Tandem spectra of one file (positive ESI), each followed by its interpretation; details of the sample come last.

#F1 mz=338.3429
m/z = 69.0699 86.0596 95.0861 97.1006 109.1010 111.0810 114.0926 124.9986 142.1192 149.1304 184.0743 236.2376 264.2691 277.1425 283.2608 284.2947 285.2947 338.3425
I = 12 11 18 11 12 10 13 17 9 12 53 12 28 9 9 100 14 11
Small ions: 111.0810 C7H11O+, 109.1010 C8H13+, 95.0861 C7H11+, 86.0596 C4H8NO+, 69.0699 C5H9+. Formula: undetermined. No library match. tR 9.9 min.

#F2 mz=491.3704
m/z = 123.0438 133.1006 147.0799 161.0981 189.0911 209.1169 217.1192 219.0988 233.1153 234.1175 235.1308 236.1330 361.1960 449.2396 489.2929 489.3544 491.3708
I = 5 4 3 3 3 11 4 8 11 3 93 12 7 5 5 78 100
Ranked ion formulas (unconfirmed): C28H52NaO5+ 0.09. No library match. tR 9.9 min.

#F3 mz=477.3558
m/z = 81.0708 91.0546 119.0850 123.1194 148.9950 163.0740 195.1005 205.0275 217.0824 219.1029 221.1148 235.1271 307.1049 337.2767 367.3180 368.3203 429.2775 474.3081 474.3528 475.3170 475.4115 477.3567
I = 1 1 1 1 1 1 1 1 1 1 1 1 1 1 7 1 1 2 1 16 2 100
Tentative composition C27H50NaO5+. This ion alone may not settle the call. tR 9.7 min.

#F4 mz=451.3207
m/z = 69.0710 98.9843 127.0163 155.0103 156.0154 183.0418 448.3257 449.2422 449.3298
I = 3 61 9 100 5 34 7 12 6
Probably LPA O-20:1, C23H47O6P, as [M+H]+. tR 9.7 min.
Peaks:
- 98.9843: H4O4P+
- 127.0163: C2H8O4P+
- 155.0103: C3H8O5P+
- 183.0418: C5H12O5P+

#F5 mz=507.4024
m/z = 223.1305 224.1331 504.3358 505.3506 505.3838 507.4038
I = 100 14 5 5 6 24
Ion C29H56NaO5+, likely [M+Na]+ of C29H56O5; structure open. tR 9.9 min.
Peaks:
- 223.1305: C11H20NaO3+
- 507.4038: C29H56NaO5+ precursor

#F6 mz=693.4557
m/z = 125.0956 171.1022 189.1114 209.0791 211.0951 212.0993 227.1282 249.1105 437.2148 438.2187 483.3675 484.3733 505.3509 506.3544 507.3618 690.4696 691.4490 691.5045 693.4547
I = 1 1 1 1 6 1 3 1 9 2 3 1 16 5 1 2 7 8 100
Tentative composition C37H66NaO10+. tR 9.6 min.
Peaks:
- 125.0956: C8H13O+
- 171.1022: C9H15O3+
- 209.0791: C9H14NaO4+
- 211.0951: C9H16NaO4+
- 227.1282: C12H19O4+
- 249.1105: C12H18NaO4+
- 437.2148: C21H34NaO8+
- 505.3509: C28H50NaO6+
- 693.4547: C37H66NaO10+ precursor

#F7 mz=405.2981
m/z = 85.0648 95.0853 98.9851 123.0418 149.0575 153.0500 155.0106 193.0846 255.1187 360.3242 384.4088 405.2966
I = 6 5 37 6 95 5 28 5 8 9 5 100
Small ions: 95.0853 C7H11+, 85.0648 C5H9O+. Formula: undetermined. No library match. tR 9.6 min.

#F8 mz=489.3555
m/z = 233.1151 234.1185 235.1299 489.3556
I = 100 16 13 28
Ion C28H50NaO5+, likely [M+Na]+ of C28H50O5; structure open. tR 9.8 min.
Peaks:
- 233.1151: C12H18NaO3+
- 489.3556: C28H50NaO5+ precursor

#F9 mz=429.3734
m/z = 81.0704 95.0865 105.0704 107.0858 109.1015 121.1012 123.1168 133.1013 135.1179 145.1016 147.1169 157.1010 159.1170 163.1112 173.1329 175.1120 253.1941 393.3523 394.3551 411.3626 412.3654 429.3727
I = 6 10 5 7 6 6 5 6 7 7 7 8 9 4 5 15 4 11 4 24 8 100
Tentatively CCC(CCC(C)C1CCC2C3C(=O)C=C4CC(O)CCC4(C)C3CCC12C)C(C)C or a related isomer (C29H48O2, [M+H]+). tR 10.0 min.
Peaks:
- 81.0704: C6H9+
- 95.0865: C7H11+
- 105.0704: C8H9+
- 107.0858: C8H11+
- 109.1015: C8H13+
- 121.1012: C9H13+
- 123.1168: C9H15+
- 133.1013: C10H13+
- 135.1179: C10H15+
- 145.1016: C11H13+
- 147.1169: C11H15+
- 157.1010: C12H13+
- 159.1170: C12H15+
- 163.1112: C11H15O+
- 173.1329: C13H17+
- 175.1120: C12H15O+
- 393.3523: C29H45+ loss of 2 H2O
- 411.3626: C29H47O+ loss of H2O
- 429.3727: C29H49O2+ precursor
Chance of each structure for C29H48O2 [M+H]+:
- CCC(CCC(C)C1CCC2C3C(=O)C=C4CC(O)CCC4(C)C3CCC12C)C(C)C: 24%
- 6alpha-hydroxystigmast-4-en-3-one, CCC(CCC(C)C1CCC2C3CC(O)C4=CC(=O)CCC4(C)C3CCC12C)C(C)C: 10%
- CCC(CCC(C)C1CCC2C3C(C=O)=C4CC(O)CCC4(C)C3CCC12C)C(C)C: 5%
- none of these: 61%

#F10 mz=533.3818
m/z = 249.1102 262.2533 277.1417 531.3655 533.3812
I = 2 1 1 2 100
Tentative composition C30H54NaO6+. tR 10.0 min.
Peaks:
- 249.1102: C12H18NaO4+
- 277.1417: C14H22NaO4+
- 533.3812: C30H54NaO6+ precursor

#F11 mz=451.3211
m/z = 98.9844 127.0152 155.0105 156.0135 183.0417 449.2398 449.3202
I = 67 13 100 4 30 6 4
Probably LPA O-20:1, C23H47O6P, as [M+H]+. tR 9.7 min.
Peaks:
- 98.9844: H4O4P+
- 127.0152: C2H8O4P+
- 155.0105: C3H8O5P+
- 183.0417: C5H12O5P+

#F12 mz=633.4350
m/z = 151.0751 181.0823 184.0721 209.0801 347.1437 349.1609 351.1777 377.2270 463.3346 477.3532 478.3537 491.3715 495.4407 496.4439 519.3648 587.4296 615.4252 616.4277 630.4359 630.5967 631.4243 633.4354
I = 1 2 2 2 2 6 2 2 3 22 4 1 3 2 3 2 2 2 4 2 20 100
Mass differences fit CH2O2 to 587.4296. Formula: undetermined. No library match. tR 9.9 min.

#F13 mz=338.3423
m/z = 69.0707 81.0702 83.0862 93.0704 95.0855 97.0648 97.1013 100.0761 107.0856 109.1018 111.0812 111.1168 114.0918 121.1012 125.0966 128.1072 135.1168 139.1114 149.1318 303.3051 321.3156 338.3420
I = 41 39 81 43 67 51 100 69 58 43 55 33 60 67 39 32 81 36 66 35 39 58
Ion C22H44NO+, likely [M+H]+ of C22H43NO; structure open. tR 9.8 min.
Peaks:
- 69.0707: C5H9+
- 81.0702: C6H9+
- 83.0862: C6H11+
- 93.0704: C7H9+
- 95.0855: C7H11+
- 97.0648: C6H9O+
- 97.1013: C7H13+
- 100.0761: C5H10NO+
- 107.0856: C8H11+
- 109.1018: C8H13+
- 111.0812: C7H11O+
- 111.1168: C8H15+
- 114.0918: C6H12NO+
- 121.1012: C9H13+
- 125.0966: C8H13O+
- 128.1072: C7H14NO+
- 135.1168: C10H15+
- 139.1114: C9H15O+
- 149.1318: C11H17+
- 303.3051: C22H39+ loss of H2O + NH3
- 321.3156: C22H41O+ loss of NH3
- 338.3420: C22H44NO+ precursor

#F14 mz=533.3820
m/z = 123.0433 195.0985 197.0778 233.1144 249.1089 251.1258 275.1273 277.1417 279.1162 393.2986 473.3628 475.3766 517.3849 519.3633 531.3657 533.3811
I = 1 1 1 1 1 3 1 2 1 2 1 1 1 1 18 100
Tentative composition C30H54NaO6+. tR 9.6 min.

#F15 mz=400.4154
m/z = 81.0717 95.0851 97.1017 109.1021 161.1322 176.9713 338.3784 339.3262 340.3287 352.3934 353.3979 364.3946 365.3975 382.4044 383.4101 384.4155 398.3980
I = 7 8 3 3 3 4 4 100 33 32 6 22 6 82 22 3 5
Mass differences fit H2O to 382.4044, 2 H2O to 364.3946. Formula: undetermined. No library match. tR 9.7 min.

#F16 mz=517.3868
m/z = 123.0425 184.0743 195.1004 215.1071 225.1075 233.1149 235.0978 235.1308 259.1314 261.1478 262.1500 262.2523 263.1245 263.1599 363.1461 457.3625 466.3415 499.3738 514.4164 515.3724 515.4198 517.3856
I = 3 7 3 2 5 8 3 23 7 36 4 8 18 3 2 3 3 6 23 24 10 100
The ion is C30H54NaO5+. This scan alone may not settle the call. tR 10.0 min.

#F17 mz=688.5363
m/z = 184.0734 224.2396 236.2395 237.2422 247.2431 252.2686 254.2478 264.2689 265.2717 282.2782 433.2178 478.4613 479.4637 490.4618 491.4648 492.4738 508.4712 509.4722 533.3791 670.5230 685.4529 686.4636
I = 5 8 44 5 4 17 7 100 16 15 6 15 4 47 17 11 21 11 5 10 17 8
A weak lead: HexCer 32:1;O3, C38H73NO9, [M+H]+. tR 9.7 min.
Peaks:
- 247.2431: C18H31+
- 252.2686: C17H34N+
- 254.2478: C16H32NO+
- 264.2689: C18H34N+
- 478.4613: C31H60NO2+
- 490.4618: C32H60NO2+

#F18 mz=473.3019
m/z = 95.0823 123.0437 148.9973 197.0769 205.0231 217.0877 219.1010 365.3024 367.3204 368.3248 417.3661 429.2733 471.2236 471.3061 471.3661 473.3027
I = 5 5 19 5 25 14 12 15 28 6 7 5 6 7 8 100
A weak lead: LPA O-20:1, C23H47O6P, [M+Na]+. This ion alone may not settle the call. tR 9.7 min.
Peaks:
- 123.0437: C7H7O2+
- 148.9973: C2H7NaO4P+
- 205.0231: C5H11NaO5P+
- 365.3024: C21H42NaO3+
- 429.2733: C21H43NaO5P+ loss of C2H4O
- 473.3027: C23H47NaO6P+ precursor

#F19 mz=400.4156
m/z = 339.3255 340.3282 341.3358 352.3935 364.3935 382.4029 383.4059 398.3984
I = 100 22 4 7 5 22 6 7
Ranked ion formulas (unconfirmed): C25H54NO2+ 0.31. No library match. tR 9.9 min.

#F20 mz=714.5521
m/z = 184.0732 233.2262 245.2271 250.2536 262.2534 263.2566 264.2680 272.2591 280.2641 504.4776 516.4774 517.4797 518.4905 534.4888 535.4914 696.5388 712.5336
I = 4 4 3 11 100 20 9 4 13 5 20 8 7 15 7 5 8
A weak lead: HexCer 34:2;O3, C40H75NO9, [M+H]+. tR 9.9 min.
Peaks:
- 233.2262: C17H29+
- 250.2536: C17H32N+
- 262.2534: C18H32N+
- 272.2591: C16H34NO2+
- 280.2641: C18H34NO+
- 504.4776: C33H62NO2+
- 516.4774: C34H62NO2+
- 534.4888: C34H64NO3+

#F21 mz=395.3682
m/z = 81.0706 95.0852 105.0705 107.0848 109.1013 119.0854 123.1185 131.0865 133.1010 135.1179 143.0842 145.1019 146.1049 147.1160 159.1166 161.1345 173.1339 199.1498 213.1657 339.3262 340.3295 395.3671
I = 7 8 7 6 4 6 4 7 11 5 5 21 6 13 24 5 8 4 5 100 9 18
Tentative composition C29H47+. This scan alone may not settle the call. Some main peaks are unassigned, so the spectrum may be mixed. tR 9.9 min.

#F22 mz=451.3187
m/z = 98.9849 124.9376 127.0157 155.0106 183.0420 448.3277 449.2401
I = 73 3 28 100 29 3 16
Probably LPA O-20:1, C23H47O6P, as [M+H]+. tR 9.8 min.
Peaks:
- 98.9849: H4O4P+
- 127.0157: C2H8O4P+
- 155.0106: C3H8O5P+
- 183.0420: C5H12O5P+

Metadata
Organism or sample type: Homo sapiens
Acquired on: maXis
Study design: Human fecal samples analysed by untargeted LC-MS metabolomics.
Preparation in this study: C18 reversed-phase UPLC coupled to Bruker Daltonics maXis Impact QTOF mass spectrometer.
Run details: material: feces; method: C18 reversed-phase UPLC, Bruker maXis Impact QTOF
Title: ONR - Human- QTOF
Accession: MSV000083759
